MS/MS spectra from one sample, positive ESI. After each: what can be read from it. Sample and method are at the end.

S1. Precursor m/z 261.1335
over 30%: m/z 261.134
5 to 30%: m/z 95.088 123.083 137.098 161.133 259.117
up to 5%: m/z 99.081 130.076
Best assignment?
Mass differences fit C6H10O5 to 99.081. Retention 704 s.

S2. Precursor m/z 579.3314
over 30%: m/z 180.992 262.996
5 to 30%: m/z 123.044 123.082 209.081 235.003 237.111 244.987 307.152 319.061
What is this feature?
Best ion formula, uncertain: C28H52O10P+. Another ion of the same compound would help confirm this. Estimated probability 0.56. Retention 518 s.
Peak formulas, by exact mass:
- m/z 123.044 C7H7O2+
- m/z 123.082 C8H11O+
- m/z 209.081 C11H13O4+
- m/z 237.111 C13H17O4+
- m/z 307.152 C17H23O5+

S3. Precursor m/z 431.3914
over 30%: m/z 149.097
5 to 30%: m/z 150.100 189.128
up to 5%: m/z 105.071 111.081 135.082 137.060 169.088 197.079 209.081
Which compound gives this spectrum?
Candidate ion formulas, none certain: C29H51O2+ (score 0.82, explains 56%). If right, neutral C29H50O2, [M+H]+. Under C29H51O2+: fragments: 189.128 C13H17O+, 149.097 C10H13O+. Retention 510 s.

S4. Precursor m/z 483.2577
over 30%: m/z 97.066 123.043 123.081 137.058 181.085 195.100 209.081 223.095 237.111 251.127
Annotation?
No annotation. Retention 519 s.

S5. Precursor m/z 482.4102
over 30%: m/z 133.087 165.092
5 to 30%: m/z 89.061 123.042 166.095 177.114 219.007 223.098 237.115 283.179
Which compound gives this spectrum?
By mass alone: 89.061 C4H9O2+. Retention 470 s.

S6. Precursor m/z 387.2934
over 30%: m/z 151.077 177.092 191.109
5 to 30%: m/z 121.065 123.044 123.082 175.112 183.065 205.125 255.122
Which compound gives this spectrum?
Candidate ion formulas, none certain: C22H43O3S+ (score 0.48, explains 69%). By mass alone: 151.077 C9H11O2+. Retention 479 s.

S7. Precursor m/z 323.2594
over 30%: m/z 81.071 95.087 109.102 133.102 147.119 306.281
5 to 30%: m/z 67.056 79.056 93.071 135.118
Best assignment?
By mass alone: 133.102 C10H13+, 109.102 C8H13+, 93.071 C7H9+, 81.071 C6H9+. Retention 457 s.

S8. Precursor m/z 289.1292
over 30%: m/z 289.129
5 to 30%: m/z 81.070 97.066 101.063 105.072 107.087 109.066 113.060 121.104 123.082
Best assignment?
Mass differences fit C6H12O6 to 109.066. By mass alone: 123.082 C8H11O+, 107.087 C8H11+, 97.066 C6H9O+, 81.070 C6H9+. Retention 683 s.

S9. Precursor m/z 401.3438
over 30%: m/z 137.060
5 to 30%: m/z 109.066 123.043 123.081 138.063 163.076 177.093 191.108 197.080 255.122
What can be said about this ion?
Candidate ion formulas, none certain: C27H45O2+ (score 0.31, explains 45%). By mass alone: 109.066 C7H9O+. Retention 526 s.

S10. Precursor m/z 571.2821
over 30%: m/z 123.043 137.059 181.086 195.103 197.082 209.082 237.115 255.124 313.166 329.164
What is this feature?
Unassigned. Retention 717 s.

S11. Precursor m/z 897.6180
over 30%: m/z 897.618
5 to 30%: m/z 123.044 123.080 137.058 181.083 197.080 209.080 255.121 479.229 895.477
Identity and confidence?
No confident match or formula. Retention 501 s.

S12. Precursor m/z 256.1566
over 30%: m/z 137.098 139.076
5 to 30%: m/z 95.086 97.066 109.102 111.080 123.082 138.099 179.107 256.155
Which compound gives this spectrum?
Ion formula C13H22NO4+; adduct and structure open. Estimated probability 0.97. Retention 674 s.
Peak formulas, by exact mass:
- m/z 95.086 C7H11+
- m/z 97.066 C6H9O+
- m/z 109.102 C8H13+
- m/z 111.080 C7H11O+
- m/z 123.082 C8H11O+
- m/z 139.076 C8H11O2+
- m/z 179.107 C11H15O2+
- m/z 256.155 C13H22NO4+ precursor

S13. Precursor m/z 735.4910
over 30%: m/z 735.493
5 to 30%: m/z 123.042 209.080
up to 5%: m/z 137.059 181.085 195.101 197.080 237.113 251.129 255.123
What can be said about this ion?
Not annotated. Retention 502 s.

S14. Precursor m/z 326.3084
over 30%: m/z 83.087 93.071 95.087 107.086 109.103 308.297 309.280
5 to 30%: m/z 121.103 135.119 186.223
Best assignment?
Mass differences fit H2O to 308.297. By mass alone: 107.086 C8H11+, 95.087 C7H11+, 83.087 C6H11+. Retention 485 s.

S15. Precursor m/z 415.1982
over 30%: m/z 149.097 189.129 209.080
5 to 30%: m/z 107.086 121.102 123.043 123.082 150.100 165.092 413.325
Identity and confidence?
By mass alone: 121.102 C9H13+, 107.086 C8H11+. Retention 507 s.

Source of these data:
Organism: Homo sapiens
Acquired on: maXis
Extract: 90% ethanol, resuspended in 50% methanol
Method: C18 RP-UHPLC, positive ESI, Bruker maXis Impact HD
Material: feces (swab extract)
Study: feeding study
Tags: human, fecal, swab wash test
